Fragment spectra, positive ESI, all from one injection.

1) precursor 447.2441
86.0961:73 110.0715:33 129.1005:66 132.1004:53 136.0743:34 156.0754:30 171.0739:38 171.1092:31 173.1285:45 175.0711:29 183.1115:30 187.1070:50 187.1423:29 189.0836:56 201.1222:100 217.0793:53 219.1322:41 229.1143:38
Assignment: Small ions: 86.0961 C5H12N+. No formula scored well. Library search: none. RT 186 s.

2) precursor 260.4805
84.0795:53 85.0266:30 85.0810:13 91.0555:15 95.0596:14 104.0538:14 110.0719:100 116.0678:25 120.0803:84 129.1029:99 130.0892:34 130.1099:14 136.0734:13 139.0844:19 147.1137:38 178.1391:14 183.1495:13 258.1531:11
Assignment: No formula scored well. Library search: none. RT 212 s.

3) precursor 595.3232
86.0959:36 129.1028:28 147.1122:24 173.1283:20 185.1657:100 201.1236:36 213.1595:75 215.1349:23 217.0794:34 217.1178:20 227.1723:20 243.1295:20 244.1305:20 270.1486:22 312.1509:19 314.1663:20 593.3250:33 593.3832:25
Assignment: Small ions: 147.1122 C6H15N2O2+, 86.0959 C5H12N+. No formula scored well. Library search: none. RT 204 s.

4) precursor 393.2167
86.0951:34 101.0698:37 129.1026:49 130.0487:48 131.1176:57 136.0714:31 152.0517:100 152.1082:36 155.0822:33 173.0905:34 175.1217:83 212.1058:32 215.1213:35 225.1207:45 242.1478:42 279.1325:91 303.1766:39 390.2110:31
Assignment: Small ions: 101.0698 C4H9N2O+. No formula scored well. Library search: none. RT 130 s.

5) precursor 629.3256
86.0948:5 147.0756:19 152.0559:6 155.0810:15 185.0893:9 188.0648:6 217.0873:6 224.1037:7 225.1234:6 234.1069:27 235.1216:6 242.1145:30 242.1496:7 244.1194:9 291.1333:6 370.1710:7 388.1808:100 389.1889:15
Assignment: Likely formula C26H44N8O10 ([M+H]+, ion C26H45N8O10+). (p = 0.73). RT 133 s.
Peak formulas, by exact mass: m/z 242.1496 C11H20N3O3+; m/z 235.1216 C16H15N2+; m/z 225.1234 C11H17N2O3+; m/z 224.1037 C10H14N3O3+; m/z 155.0810 C7H11N2O2+; m/z 147.0756 C5H11N2O3+

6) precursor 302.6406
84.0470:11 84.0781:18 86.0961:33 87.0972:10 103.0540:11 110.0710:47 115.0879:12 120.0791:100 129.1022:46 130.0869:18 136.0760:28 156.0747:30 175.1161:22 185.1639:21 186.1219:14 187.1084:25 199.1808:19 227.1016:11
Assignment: Small ions: 86.0961 C5H12N+. No formula scored well. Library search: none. RT 166 s.

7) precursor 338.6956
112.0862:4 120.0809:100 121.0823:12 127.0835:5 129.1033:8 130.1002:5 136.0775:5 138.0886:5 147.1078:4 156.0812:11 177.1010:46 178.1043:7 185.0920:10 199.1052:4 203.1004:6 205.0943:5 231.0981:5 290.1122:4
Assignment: Small ions: 120.0809 C8H10N+. No formula scored well. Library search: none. RT 129 s.

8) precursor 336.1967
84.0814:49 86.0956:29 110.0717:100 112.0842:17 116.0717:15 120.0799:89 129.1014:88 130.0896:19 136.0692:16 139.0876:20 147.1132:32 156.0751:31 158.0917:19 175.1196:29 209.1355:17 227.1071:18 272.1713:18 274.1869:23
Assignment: Small ions: 120.0799 C8H10N+, 86.0956 C5H12N+, 84.0814 C5H10N+. No formula scored well. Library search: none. RT 224 s.

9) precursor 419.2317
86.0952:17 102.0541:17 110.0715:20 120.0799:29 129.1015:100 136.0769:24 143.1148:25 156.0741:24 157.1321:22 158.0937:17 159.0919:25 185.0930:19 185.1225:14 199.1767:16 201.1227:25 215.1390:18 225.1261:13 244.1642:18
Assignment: Small ions: 120.0799 C8H10N+, 102.0541 C4H8NO2+. No formula scored well. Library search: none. RT 217 s.

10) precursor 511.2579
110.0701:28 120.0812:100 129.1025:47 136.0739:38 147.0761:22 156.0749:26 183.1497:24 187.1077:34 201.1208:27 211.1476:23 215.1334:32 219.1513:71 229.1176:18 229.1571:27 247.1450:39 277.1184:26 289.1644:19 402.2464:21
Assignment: Small ions: 147.0761 C5H11N2O3+, 120.0812 C8H10N+. No formula scored well. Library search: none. RT 215 s.

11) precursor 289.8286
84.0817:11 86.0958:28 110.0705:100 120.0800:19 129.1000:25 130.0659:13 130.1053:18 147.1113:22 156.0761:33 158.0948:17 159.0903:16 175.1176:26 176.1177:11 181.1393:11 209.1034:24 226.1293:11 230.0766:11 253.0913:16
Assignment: Small ions: 86.0958 C5H12N+, 84.0817 C5H10N+. No formula scored well. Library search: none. RT 211 s.

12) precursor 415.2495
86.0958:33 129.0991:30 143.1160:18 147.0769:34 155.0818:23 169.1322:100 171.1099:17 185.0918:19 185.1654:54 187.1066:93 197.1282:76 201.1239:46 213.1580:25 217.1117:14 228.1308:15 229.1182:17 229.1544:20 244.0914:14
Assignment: Small ions: 86.0958 C5H12N+. No formula scored well. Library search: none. RT 164 s.

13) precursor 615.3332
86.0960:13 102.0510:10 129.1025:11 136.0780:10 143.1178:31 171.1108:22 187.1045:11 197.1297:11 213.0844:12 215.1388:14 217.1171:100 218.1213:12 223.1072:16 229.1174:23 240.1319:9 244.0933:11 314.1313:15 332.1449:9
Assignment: Small ions: 86.0960 C5H12N+. No formula scored well. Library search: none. RT 195 s.

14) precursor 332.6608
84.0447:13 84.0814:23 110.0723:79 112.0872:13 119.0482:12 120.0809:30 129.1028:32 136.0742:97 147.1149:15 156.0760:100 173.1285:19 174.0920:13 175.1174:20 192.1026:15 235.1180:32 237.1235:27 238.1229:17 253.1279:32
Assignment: Small ions: 120.0809 C8H10N+, 84.0814 C5H10N+, 84.0447 C4H6NO+. No formula scored well. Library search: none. RT 212 s.

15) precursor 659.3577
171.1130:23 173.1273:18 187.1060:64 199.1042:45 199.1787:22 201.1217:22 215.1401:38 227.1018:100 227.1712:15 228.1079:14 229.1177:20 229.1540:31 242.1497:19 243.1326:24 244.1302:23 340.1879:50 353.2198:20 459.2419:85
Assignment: No formula scored well. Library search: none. RT 197 s.

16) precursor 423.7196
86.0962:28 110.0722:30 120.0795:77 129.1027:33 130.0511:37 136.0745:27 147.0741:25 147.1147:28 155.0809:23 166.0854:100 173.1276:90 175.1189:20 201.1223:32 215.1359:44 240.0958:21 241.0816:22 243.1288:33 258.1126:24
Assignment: Small ions: 86.0962 C5H12N+. No formula scored well. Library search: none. RT 180 s.

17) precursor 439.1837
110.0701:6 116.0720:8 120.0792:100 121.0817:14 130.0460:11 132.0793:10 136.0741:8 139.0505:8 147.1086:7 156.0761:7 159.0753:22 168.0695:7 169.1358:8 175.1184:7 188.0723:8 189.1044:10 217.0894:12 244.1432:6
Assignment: Small ions: 156.0761 C6H10N3O2+. No formula scored well. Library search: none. RT 137 s.

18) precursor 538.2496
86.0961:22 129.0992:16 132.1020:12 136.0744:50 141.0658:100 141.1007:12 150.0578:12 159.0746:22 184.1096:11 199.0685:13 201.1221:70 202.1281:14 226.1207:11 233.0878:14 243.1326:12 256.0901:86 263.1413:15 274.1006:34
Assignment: Small ions: 86.0961 C5H12N+. No formula scored well. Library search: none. RT 185 s.

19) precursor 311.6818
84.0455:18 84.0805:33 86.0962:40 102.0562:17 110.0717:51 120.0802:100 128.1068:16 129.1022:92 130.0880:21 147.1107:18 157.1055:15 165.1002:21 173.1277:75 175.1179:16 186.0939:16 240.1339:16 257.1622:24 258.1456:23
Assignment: Small ions: 86.0962 C5H12N+, 84.0805 C5H10N+. No formula scored well. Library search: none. RT 222 s.

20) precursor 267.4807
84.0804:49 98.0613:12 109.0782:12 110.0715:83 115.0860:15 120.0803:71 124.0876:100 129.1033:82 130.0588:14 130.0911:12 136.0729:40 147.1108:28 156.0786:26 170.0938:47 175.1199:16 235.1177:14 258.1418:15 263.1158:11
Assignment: No formula scored well. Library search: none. RT 217 s.

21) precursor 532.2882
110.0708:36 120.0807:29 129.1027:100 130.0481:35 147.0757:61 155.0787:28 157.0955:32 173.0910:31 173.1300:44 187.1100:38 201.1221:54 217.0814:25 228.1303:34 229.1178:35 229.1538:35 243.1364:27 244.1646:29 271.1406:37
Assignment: Small ions: 147.0757 C5H11N2O3+, 120.0807 C8H10N+, 110.0708 C5H8N3+. No formula scored well. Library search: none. RT 222 s.

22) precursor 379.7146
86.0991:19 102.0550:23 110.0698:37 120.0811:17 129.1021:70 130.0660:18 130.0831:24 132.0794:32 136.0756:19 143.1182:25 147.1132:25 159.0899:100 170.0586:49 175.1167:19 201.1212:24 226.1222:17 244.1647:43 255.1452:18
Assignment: Small ions: 143.1182 C7H15N2O+, 130.0660 C9H8N+, 120.0811 C8H10N+, 102.0550 C4H8NO2+. No formula scored well. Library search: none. RT 221 s.

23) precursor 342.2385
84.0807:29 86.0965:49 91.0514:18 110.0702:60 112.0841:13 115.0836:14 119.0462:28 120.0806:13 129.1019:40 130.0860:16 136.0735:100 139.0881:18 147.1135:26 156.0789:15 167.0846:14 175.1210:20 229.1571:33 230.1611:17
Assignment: [M+H]+ of C17H31N3O4; a weak lead is diprotin A, CCC(C)C(N)C(=O)N1CCCC1C(=O)NC(C(=O)O)C(C)CC or something close to it. This scan alone may not settle the call. (p = 0.63). RT 206 s.
Peak formulas, by exact mass: m/z 167.0846 C13H11+; m/z 147.1135 C6H15N2O2+; m/z 130.0860 C6H12NO2+; m/z 120.0806 C8H10N+; m/z 110.0702 C5H8N3+; m/z 86.0965 C5H12N+; m/z 84.0807 C5H10N+
Chance of each structure for C17H31N3O4 [M+H]+: diprotin A, CCC(C)C(N)C(=O)N1CCCC1C(=O)NC(C(=O)O)C(C)CC (0.33); Leu-Pro-Ile, CCC(C)C(NC(=O)C1CCCN1C(=O)C(N)CC(C)C)C(=O)O (0.04); CCC(C)C(N)C(=O)N1CCC(C(=O)NC(C(=O)O)C(C)C)CC1 (0.04); Ile-Pro-Leu, CCC(C)C(N)C(=O)N1CCCC1C(=O)NC(CC(C)C)C(=O)O (0.03); CCC(C)C(N)C(=O)N1CCCC1C(=O)NC(C(=O)OC)C(C)C (in silico) (0.03); not listed (0.53)

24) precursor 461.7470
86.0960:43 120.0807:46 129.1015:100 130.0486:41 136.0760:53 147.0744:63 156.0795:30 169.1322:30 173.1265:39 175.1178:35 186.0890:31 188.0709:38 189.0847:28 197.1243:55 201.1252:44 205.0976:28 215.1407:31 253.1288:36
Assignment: Small ions: 136.0760 C8H10NO+, 120.0807 C8H10N+, 86.0960 C5H12N+. No formula scored well. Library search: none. RT 220 s.

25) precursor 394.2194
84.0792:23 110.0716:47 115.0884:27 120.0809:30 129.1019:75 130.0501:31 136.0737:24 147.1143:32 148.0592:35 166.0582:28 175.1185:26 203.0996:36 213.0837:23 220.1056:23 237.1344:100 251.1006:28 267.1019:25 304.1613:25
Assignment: Small ions: 130.0501 C5H8NO3+, 120.0809 C8H10N+. No formula scored well. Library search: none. RT 170 s.

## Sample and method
Organism: Mus musculus
Mass spectrometer: maXis
Study design: Antibiotic-treated mice were gavaged with individual bile acids (glycocholic, taurocholic, tyrosocholic, or a phenylalanocholic/leucocholic/tyrosocholic mix) or vehicle. Tissues and blood from many body sites were profiled by LC-MS to map bile acid distribution.
Treatment: gavage of Tyrosocholic acid
Material: duodenum
Background: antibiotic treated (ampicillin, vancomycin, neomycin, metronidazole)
Health: healthy
Extract: methanol-water (7:3)
Method: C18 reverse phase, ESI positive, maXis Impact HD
Data set: Antibiotic Mice All Tissue
MassIVE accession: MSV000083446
